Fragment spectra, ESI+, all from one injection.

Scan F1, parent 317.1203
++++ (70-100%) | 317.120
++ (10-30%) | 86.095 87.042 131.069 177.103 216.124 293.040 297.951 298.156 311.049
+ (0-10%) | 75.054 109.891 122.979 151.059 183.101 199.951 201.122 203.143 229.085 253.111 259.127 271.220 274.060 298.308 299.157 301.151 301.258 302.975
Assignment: Low-mass fragments fit 86.095 C5H12N+, 75.054 C2H7N2O+. No formula scored well. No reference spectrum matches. Retention time: 2.1 min.

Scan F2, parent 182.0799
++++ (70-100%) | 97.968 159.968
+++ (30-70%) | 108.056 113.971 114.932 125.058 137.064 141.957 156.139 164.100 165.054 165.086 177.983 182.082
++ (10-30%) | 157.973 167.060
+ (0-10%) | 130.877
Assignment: Reads as inorganic or metal-containing ion. This scan alone may not settle the call. Estimated probability 0.77. Retention time: 0.8 min.

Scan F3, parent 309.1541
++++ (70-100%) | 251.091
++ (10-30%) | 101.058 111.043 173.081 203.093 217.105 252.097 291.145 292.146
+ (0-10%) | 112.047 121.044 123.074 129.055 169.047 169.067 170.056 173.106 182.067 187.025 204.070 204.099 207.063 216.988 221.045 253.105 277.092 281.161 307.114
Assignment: Losses from the precursor: H2O to 291.145. No formula scored well. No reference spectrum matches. Retention time: 2.4 min.

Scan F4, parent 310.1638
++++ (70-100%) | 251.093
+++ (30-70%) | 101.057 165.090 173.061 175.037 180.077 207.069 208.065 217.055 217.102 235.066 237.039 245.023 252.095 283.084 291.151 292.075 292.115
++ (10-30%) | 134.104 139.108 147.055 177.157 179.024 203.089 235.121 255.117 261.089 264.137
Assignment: [M]+ of C16H24NO5; best candidate, uncertain: Sinapine, COc1cc(C=CC(=O)OCC[N+](C)(C)C)cc(OC)c1O. Much of the strong signal is not assigned to this ion. Retention time: 2.5 min.

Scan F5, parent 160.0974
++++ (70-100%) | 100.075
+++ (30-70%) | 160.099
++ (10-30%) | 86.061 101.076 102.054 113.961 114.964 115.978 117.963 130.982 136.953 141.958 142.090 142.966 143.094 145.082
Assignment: Likely formula C7H13NO3 ([M+H]+, ion C7H14NO3+). Retention time: 0.9 min.

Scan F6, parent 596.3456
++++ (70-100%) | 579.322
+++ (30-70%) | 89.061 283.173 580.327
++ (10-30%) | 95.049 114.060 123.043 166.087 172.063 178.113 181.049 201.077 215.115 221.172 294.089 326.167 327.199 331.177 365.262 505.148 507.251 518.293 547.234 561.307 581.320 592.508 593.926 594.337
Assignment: Losses from the precursor: NH3 to 579.322, H2O + NH3 to 561.307. Low-mass fragments fit 89.061 C4H9O2+. No formula scored well. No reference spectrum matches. Retention time: 2.4 min.

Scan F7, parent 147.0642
++++ (70-100%) | 129.055 [C6H9O3+ (H2O lost)]
+++ (30-70%) | 102.062 111.045 [C6H7O2+ (2 H2O lost)] 113.074
++ (10-30%) | 118.058 129.956 131.971
Assignment: Likely formula C6H10O4 ([M+H]+, ion C6H11O4+). Estimated probability 0.77. Retention time: 1.3 min.

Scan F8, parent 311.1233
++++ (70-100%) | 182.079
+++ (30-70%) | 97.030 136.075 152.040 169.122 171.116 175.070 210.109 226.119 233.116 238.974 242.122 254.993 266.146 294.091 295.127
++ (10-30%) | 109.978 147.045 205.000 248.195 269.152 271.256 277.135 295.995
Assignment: Losses from the precursor: H2S to 277.135, C5H7NO3 to 182.079. No formula scored well. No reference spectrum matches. Retention time: 0.9 min.

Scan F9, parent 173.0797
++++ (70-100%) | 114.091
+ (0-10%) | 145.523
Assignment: Ion formula probably C6H14NaO4+. This ion alone may not settle the call. Much of the strong signal is not assigned to this ion. Retention time: 1.6 min.

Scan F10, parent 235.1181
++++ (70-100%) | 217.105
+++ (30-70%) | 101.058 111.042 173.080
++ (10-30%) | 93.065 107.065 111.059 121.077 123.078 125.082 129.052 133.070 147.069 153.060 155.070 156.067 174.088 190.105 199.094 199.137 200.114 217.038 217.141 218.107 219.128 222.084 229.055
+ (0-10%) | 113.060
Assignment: Ion formula probably C10H19O6+. Much of the strong signal is not assigned to this ion. Retention time: 2.4 min.

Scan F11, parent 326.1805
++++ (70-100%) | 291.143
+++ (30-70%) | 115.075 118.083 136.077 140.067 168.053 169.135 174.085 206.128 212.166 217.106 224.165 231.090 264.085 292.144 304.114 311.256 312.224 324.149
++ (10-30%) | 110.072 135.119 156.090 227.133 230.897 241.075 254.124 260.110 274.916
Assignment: Losses from the precursor: H2O + NH3 to 291.143. Low-mass fragments fit 169.135 C9H17N2O+. No formula scored well. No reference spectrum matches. Retention time: 2.5 min.

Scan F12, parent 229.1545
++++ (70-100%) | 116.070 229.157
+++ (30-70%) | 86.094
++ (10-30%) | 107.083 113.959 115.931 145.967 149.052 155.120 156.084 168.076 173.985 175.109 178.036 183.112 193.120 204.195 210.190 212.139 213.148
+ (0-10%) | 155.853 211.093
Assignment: Losses from the precursor: C2H6O to 183.112. Low-mass fragments fit 116.070 C5H10NO2+. No formula scored well. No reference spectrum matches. Retention time: 1.9 min.

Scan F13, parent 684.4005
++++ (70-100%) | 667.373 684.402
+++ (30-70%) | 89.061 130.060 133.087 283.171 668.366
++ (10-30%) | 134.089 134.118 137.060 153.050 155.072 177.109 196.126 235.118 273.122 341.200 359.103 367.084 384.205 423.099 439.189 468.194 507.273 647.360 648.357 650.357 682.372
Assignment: Losses from the precursor: NH3 to 667.373. Low-mass fragments fit 134.118 C6H16NO2+, 89.061 C4H9O2+. No formula scored well. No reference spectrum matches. Retention time: 2.6 min.

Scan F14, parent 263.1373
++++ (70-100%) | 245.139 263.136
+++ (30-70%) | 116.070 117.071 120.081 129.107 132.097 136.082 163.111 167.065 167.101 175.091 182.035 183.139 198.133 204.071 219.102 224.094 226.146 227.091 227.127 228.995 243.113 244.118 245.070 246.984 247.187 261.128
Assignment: Ion formula probably C14H19N2O3+. This scan alone may not settle the call. Much of the strong signal is not assigned to this ion. Retention time: 2.4 min.

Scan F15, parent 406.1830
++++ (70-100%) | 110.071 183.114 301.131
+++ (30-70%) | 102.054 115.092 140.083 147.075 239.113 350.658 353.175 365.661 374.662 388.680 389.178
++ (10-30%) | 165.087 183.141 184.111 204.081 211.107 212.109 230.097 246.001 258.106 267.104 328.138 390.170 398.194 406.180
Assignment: Losses from the precursor: C6H6 to 328.138. Low-mass fragments fit 147.075 C5H11N2O3+, 102.054 C4H8NO2+. No formula scored well. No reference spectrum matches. Retention time: 1.9 min.

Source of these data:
Source: Homo sapiens
Acquired on: maXis
Treatment: personal products resumed
Method: C18 positive ESI, maXis Q-TOF
Time: week 9
Material: skin swab, Face
Clinical group: healthy
Data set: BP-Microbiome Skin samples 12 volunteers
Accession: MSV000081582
